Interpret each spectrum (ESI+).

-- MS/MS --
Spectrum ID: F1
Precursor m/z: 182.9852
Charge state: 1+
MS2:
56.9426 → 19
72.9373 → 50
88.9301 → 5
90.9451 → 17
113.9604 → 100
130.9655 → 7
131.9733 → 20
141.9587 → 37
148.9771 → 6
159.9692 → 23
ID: Likely inorganic or metal-containing ion. Confidence 0.80. Retention 229 s.

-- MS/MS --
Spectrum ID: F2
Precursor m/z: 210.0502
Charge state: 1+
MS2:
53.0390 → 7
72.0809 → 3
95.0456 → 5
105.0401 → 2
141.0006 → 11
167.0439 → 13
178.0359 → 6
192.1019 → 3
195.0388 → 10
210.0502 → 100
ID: Neutral losses: HNCO to 167.0439. Retention 236 s.

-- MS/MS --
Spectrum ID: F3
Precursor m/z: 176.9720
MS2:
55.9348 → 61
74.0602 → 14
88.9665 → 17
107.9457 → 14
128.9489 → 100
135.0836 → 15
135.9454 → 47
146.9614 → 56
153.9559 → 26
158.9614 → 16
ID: Likely inorganic or metal-containing ion. Confidence 0.80. Retention 220 s.

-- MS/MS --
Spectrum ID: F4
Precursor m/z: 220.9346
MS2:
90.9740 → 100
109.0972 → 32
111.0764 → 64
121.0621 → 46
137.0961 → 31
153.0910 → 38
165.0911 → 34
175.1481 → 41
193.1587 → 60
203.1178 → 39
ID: Unassigned. Retention 239 s.

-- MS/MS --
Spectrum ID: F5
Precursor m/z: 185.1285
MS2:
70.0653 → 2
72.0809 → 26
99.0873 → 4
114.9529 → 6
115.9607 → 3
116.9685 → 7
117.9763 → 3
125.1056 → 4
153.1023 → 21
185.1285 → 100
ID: Neutral losses: CH4O to 153.1023, C2H4O2 to 125.1056. Tentative composition C9H17N2O2+. Retention 223 s.

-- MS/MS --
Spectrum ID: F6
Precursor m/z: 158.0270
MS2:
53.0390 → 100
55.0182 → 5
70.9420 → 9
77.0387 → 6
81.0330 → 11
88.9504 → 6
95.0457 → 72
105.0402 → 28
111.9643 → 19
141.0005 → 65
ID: Neutral losses: NH3 to 141.0005. Composition C6H8NO2S+; not identified further. Retention 233 s.

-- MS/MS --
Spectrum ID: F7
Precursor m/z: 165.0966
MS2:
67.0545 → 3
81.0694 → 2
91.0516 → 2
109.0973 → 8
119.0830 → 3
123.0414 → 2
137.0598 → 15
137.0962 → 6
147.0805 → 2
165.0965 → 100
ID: Not annotated. Retention 231 s.

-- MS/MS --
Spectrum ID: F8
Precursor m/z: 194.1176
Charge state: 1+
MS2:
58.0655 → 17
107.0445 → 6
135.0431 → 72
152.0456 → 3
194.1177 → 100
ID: Neutral losses: C3H9N to 135.0431. Tentatively (4-carboxyphenyl)methyl-trimethylazanium, C[N+](C)(C)Cc1ccc(C(=O)O)cc1 (C11H16NO2, [M]+). Confidence 0.57. Retention 229 s.
Ranked candidates for C11H16NO2 [M]+: (4-carboxyphenyl)methyl-trimethylazanium, C[N+](C)(C)Cc1ccc(C(=O)O)cc1, p=57%; (3-carboxyphenyl)methyl-trimethylazanium, C[N+](C)(C)Cc1cccc(C(=O)O)c1, p=6%; something else, p=37%

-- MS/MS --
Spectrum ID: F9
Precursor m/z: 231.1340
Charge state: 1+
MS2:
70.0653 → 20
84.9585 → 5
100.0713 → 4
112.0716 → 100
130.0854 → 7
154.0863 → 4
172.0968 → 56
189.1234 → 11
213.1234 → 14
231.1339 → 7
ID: Composition C10H19N2O4+; not identified further. This scan alone may not settle the call. Retention 220 s.

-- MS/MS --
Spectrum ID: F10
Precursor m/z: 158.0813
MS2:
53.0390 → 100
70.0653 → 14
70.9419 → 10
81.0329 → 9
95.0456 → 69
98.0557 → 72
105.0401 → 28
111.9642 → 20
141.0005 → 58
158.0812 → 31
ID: Composition C7H12NO3+; not identified further. This scan alone may not settle the call. Much of the strong signal is not assigned to this ion. Retention 218 s.

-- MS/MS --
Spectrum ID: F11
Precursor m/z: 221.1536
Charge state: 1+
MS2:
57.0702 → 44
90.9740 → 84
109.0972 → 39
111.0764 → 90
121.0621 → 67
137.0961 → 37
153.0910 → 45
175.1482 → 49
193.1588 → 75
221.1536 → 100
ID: Neutral losses: C5H8 to 153.0910. Tentative composition C14H21O2+. This scan alone may not settle the call. Retention 229 s.

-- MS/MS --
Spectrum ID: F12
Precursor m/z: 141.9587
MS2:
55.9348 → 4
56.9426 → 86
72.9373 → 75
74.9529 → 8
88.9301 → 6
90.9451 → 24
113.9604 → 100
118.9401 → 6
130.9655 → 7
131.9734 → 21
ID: Likely inorganic or metal-containing ion. Confidence 0.80. Retention 228 s.

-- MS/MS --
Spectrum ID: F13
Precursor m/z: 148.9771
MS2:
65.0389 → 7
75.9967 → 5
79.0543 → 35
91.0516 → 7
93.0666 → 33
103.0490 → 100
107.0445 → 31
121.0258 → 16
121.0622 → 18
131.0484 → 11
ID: Reads as iron adduct ion (FeC2H7NO3+). This scan alone may not settle the call. Confidence 0.95. Retention 229 s.

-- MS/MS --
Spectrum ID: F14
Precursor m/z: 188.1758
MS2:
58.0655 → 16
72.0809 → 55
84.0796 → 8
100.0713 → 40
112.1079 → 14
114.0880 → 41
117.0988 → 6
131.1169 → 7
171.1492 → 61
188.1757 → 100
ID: Neutral losses: NH3 to 171.1492. Tentative composition C9H22N3O+. This ion alone may not settle the call. Retention 235 s.

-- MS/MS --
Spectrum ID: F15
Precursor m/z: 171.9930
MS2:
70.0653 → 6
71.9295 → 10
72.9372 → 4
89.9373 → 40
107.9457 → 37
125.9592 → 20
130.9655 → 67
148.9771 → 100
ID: Likely inorganic or metal-containing ion. Confidence 0.80. Retention 236 s.

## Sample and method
Organism: Caenorhabditis elegans
Acquired on: Q Exactive HF
Method: positive ion mode
Material: worm body (endo-metabolome)
Genotype: cest-33 mutant
Title: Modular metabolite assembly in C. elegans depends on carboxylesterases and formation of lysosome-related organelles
